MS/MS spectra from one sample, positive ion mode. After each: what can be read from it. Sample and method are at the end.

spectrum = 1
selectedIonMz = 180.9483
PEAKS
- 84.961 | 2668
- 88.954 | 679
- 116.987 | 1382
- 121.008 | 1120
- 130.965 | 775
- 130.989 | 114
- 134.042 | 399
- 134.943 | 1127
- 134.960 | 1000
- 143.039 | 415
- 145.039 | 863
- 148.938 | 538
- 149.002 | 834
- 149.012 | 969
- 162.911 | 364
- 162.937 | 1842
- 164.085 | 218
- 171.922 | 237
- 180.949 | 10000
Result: Reads as inorganic or metal-containing ion. RT 4.6 min.

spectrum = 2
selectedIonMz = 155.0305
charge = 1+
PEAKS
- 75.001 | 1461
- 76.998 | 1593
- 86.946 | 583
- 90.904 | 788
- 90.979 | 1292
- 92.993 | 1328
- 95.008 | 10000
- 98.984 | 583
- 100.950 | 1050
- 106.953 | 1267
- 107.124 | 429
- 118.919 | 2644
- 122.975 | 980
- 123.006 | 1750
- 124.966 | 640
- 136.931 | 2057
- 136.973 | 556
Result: Reads as inorganic or metal-containing ion. This scan alone may not settle the call. RT 4.5 min.

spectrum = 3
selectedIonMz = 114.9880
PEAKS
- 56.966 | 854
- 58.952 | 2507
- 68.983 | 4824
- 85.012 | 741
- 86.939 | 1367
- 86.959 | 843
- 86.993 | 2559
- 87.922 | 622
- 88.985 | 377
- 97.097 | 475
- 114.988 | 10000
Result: Reads as inorganic or metal-containing ion. RT 4.2 min.

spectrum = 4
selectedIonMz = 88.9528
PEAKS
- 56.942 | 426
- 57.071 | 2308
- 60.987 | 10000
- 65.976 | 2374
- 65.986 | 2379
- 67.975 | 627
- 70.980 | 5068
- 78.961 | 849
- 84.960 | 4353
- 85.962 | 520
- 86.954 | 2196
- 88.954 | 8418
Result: Reads as inorganic or metal-containing ion. RT 4.1 min.

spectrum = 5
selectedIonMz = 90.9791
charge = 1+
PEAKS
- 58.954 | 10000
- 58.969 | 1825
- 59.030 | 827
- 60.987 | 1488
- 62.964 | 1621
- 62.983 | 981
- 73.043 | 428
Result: Reads as inorganic or metal-containing ion. RT 3.7 min.

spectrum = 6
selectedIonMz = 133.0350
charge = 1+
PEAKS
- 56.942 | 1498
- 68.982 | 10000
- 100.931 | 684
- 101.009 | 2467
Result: Probably not a sample metabolite as such: magnesium adduct ion, MgC3H9O4+. RT 4.3 min.

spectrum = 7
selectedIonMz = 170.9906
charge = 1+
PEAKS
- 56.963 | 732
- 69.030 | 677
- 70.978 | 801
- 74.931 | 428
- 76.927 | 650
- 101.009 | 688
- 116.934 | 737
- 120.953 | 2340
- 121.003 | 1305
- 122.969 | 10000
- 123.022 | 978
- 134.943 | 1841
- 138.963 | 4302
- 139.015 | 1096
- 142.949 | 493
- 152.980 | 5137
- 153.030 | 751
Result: Reads as inorganic or metal-containing ion. RT 4.1 min.

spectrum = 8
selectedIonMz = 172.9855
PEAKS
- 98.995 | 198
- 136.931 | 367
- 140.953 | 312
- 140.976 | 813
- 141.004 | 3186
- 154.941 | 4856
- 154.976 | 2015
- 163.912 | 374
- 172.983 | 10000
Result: Reads as inorganic or metal-containing ion. RT 4.5 min.

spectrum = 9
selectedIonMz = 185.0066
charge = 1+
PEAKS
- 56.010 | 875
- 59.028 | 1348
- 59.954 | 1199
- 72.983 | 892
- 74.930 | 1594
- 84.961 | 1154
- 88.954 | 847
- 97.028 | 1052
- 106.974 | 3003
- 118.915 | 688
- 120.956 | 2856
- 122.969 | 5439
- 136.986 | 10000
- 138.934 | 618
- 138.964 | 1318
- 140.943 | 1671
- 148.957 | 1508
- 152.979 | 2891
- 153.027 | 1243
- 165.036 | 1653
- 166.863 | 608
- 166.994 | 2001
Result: Reads as inorganic or metal-containing ion. RT 4.0 min.

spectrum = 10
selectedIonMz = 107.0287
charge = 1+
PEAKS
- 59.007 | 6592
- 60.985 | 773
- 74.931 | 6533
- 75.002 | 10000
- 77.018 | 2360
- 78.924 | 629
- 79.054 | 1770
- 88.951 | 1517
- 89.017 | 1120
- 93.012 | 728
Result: Mass differences fit H2O to 89.017, CH2O to 77.018, CH4O to 75.002. No confident formula. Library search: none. RT 4.3 min.

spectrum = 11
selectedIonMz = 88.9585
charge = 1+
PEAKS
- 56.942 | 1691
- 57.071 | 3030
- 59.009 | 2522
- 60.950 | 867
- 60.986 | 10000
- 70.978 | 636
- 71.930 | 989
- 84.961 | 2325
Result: Reads as inorganic or metal-containing ion. RT 4.1 min.

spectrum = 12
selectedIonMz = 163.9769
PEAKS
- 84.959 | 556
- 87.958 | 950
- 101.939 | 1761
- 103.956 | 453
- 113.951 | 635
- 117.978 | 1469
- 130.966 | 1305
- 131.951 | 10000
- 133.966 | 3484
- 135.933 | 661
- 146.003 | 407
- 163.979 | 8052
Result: Reads as inorganic or metal-containing ion. RT 3.7 min.

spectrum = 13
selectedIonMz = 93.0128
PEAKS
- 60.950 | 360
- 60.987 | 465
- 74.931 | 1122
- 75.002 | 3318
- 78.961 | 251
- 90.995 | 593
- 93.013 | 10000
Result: Mass differences fit H2O to 75.002, CH4O to 60.987. No confident formula. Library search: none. RT 3.7 min.

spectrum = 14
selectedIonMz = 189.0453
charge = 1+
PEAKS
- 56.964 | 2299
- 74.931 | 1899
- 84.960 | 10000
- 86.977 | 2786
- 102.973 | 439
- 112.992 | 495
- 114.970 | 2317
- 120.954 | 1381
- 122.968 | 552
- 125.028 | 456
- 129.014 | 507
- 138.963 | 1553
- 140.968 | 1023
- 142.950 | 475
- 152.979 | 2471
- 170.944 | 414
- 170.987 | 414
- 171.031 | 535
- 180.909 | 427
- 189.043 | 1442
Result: Probably not a sample metabolite as such: calcium adduct ion, CaC6H13O4+. RT 3.8 min.

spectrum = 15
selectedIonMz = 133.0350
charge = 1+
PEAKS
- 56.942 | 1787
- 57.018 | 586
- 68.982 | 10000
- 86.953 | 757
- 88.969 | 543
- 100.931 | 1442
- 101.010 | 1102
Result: Probably not a sample metabolite as such: magnesium adduct ion, MgC3H9O4+. RT 3.8 min.

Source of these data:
Species: Mus musculus
Instrument: 6545 Q-TOF LC/MS
Study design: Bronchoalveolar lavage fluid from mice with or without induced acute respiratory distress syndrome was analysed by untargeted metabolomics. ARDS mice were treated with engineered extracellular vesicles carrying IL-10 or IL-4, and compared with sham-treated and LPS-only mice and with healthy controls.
This injection: health: ARDS (acute respiratory distress syndrome); latitude and longitude as deposited: 40.00 N, 83.02 W; extract: chloroform-methanol-water (1:3:1); material: bronchoalveolar lavage fluid; treatment: sham
Data set: Untargeted metabolomics of mice BALF (treatment of ARDS with EVs)
Accession: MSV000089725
